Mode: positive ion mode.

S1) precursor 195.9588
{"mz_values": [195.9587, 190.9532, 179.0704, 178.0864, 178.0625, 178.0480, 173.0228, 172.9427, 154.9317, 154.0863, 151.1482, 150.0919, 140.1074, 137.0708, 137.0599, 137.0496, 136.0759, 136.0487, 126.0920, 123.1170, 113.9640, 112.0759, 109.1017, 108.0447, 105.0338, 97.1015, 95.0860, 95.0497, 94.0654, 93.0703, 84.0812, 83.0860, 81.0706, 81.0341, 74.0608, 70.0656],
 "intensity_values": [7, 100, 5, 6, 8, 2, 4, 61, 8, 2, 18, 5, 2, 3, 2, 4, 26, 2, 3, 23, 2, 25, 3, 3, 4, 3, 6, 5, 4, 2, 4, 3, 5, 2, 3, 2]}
Not annotated. Elutes at 420 s.

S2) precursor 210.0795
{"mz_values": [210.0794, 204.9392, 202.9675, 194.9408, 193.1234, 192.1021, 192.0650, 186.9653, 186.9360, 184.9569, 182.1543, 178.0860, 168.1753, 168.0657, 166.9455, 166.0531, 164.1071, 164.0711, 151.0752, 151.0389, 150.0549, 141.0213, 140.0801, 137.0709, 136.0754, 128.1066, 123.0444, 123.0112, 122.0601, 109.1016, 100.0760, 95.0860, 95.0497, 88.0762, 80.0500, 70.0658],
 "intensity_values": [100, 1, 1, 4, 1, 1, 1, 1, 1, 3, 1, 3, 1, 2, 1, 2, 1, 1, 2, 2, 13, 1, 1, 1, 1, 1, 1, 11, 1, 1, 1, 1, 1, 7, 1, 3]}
Best ion formula, uncertain: C7H16NO4S+. Elutes at 415 s.

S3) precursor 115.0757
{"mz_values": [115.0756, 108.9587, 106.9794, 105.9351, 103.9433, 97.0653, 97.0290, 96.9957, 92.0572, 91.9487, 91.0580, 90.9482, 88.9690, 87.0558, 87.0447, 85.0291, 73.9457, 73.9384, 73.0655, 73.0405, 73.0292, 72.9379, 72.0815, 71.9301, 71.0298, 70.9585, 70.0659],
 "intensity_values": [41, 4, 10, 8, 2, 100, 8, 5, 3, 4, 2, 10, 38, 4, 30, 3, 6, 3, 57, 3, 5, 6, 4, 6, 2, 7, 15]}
Losses from the precursor: H2O to 97.0653, C2H4 to 87.0447, C2H2O to 73.0655. By mass alone: 97.0653 C6H9O+, 87.0447 C4H7O2+. Elutes at 395 s.

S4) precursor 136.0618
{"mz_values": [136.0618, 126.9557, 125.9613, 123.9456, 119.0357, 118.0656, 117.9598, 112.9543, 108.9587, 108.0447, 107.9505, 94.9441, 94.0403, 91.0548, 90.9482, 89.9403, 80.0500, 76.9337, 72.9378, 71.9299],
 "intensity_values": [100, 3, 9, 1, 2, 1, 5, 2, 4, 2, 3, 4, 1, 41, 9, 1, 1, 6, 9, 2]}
Best ion formula, uncertain: C5H6N5+. Elutes at 417 s.

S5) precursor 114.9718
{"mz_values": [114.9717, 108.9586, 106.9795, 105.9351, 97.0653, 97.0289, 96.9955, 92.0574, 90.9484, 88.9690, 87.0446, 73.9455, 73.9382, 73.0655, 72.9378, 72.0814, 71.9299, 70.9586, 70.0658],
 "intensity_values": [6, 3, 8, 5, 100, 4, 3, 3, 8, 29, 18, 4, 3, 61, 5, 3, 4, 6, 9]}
Not annotated. Elutes at 397 s.

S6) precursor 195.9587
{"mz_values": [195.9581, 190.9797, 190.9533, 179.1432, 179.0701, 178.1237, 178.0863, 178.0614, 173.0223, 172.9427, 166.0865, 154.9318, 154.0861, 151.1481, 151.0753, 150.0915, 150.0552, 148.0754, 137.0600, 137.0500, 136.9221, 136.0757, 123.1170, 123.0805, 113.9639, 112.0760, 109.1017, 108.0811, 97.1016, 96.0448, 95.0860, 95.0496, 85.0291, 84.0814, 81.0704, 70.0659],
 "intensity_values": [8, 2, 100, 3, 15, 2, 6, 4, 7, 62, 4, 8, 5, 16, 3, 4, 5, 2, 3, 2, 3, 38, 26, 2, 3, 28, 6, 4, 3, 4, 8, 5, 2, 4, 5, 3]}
No annotation. Elutes at 393 s.

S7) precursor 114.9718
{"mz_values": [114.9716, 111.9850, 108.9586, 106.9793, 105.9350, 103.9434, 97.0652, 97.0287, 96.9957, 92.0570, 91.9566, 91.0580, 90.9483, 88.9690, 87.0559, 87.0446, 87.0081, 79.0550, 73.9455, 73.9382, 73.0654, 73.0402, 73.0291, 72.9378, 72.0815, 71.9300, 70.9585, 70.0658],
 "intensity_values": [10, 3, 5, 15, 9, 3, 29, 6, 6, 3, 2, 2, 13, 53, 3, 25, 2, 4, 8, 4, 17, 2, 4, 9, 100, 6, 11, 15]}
No annotation. Elutes at 426 s.

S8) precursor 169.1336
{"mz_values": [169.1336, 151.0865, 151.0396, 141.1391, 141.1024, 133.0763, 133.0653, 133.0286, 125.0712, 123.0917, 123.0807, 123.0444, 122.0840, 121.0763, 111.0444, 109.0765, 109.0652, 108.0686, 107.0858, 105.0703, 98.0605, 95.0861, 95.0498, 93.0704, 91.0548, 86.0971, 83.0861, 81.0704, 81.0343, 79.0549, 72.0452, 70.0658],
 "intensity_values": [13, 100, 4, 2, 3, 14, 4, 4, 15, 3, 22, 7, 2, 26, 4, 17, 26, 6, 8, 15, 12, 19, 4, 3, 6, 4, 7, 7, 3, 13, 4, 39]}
Best ion formula, uncertain: C9H17N2O+. Estimated probability 0.82. Elutes at 409 s.
Peaks:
  70.0658: C4H8N+ (loss of C5H9NO)
  79.0549: C6H7+ (loss of C3H10N2O)
  81.0704: C6H9+ (loss of C3H8N2O)
  83.0861: C6H11+ (loss of C3H6N2O)
  86.0971: C5H12N+ (loss of C4H5NO)
  91.0548: C7H7+ (loss of C2H10N2O)
  95.0498: C6H7O+ (loss of C3H10N2)
  95.0861: C7H11+ (loss of C2H6N2O)
  98.0605: C5H8NO+ (loss of C4H9N)
  105.0703: C8H9+ (loss of CH8N2O)
  107.0858: C8H11+ (loss of CH6N2O)
  109.0652: C7H9O+ (loss of C2H8N2)
  109.0765: C6H9N2+ (loss of C3H8O)
  121.0763: C7H9N2+ (loss of C2H8O)
  123.0807: C8H11O+ (loss of CH6N2)
  125.0712: C6H9N2O+ (loss of C3H8)
  169.1336: C9H17N2O+ (precursor)

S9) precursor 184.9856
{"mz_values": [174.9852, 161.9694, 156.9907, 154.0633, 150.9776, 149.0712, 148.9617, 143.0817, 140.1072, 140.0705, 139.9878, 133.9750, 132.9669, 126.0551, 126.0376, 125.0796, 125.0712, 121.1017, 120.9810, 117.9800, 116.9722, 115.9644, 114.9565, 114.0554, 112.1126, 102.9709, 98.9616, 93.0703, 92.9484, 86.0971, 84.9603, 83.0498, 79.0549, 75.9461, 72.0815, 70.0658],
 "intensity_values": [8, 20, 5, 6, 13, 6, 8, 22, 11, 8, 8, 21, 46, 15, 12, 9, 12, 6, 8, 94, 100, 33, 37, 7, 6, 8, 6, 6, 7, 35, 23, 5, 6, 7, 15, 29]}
Not annotated. Elutes at 406 s.

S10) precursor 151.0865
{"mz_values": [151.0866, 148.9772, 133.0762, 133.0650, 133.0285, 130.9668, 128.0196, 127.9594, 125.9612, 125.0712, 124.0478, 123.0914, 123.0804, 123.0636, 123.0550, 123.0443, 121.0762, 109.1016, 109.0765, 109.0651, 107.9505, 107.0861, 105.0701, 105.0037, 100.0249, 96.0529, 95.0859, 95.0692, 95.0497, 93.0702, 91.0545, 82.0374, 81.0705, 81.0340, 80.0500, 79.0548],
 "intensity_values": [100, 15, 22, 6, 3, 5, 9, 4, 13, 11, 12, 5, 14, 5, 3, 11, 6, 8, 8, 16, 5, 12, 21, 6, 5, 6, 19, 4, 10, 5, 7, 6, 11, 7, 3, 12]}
Composition C8H11N2O+; not identified further. Elutes at 428 s.

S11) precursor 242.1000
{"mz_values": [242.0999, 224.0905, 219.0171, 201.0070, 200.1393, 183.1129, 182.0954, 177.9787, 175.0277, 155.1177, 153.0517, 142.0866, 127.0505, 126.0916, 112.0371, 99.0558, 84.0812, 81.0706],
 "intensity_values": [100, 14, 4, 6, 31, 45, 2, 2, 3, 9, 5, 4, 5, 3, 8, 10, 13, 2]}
Composition C9H17NNaO5+; not identified further. Elutes at 410 s.

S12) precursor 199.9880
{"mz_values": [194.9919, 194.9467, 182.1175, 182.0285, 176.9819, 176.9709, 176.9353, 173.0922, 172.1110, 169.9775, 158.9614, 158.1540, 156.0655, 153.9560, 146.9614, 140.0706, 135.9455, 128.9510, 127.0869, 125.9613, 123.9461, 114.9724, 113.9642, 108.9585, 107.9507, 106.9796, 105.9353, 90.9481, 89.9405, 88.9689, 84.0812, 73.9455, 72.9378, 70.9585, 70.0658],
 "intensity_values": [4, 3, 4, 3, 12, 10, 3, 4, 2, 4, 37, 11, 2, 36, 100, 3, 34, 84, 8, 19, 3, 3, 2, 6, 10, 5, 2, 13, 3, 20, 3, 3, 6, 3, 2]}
Likely inorganic or metal-containing ion. Estimated probability 0.80. Elutes at 401 s.

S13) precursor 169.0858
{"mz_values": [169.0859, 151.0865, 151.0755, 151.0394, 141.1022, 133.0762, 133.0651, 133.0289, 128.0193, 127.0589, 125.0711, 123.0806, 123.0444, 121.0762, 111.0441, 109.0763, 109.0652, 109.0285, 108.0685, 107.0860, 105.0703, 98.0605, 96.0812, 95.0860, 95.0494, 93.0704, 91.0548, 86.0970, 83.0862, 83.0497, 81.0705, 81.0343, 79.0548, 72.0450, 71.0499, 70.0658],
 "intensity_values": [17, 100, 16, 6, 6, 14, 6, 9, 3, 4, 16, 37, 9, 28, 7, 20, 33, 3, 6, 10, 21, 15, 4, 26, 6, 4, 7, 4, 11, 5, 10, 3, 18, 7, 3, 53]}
Losses from the precursor: CH2O2 to 123.0806, C2H4O2 to 109.0652, CH2O2 + H2O to 105.0703, C2H2O3 to 95.0860. By mass alone: 151.0755 C9H11O2+, 125.0711 C6H9N2O+, 123.0806 C8H11O+, 123.0444 C7H7O2+, 121.0762 C7H9N2+, 111.0441 C6H7O2+, 109.0763 C6H9N2+, 109.0652 C7H9O+, 107.0860 C8H11+, 105.0703 C8H9+, 98.0605 C5H8NO+, 95.0860 C7H11+, 95.0494 C6H7O+, 91.0548 C7H7+, 81.0705 C6H9+, 79.0548 C6H7+. Elutes at 414 s.

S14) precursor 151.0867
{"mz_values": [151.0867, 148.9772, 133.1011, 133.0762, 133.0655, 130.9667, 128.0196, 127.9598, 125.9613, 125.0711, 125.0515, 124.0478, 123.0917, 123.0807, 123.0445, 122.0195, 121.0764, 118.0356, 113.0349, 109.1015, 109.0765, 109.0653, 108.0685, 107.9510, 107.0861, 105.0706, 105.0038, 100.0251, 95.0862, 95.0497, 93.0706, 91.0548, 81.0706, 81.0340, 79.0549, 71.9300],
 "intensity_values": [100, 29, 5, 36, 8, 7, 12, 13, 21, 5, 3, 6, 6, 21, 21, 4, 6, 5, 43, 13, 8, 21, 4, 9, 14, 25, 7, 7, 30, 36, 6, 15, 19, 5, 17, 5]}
Composition C8H11N2O+; not identified further. Elutes at 399 s.

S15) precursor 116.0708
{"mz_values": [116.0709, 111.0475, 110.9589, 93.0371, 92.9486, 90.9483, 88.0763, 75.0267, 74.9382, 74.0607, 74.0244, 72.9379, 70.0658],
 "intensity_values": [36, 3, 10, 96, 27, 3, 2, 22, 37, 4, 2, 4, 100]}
Ion C5H10NO2+, likely [M+H]+ of C5H9NO2; structure open. Much of the strong signal is not assigned to this ion. Elutes at 415 s.

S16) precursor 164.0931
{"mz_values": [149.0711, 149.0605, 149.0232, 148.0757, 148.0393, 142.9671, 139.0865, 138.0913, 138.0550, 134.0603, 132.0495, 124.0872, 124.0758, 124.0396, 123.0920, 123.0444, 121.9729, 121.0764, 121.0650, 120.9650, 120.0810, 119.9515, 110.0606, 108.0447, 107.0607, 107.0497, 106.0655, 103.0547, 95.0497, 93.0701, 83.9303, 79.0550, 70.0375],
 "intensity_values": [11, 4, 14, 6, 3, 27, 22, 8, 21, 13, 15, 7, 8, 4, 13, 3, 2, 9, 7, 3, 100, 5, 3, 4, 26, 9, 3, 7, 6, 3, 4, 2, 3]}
By mass alone: 148.0757 C9H10NO+, 124.0758 C7H10NO+, 123.0920 C7H11N2+, 121.0764 C7H9N2+, 121.0650 C8H9O+, 120.0810 C8H10N+, 107.0607 C6H7N2+, 107.0497 C7H7O+, 103.0547 C8H7+, 95.0497 C6H7O+. Elutes at 433 s.

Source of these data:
Organism: Streptomyces scabiei
Instrument: Q Exactive
Study design: Streptomyces scabiei 87.22 was grown on three media (modified MYM, YMS and OBA) and extracted with ethyl acetate. Medium-only controls were run alongside cultures to separate strain metabolites from medium background.
This injection: extract: ethyl acetate; medium: modified YMS agar; genotype: wild type; strain: 87.22
Study: Streptomyces scabiei 87.22 MYMm/YMSm/OBA positive and negative ionization mode
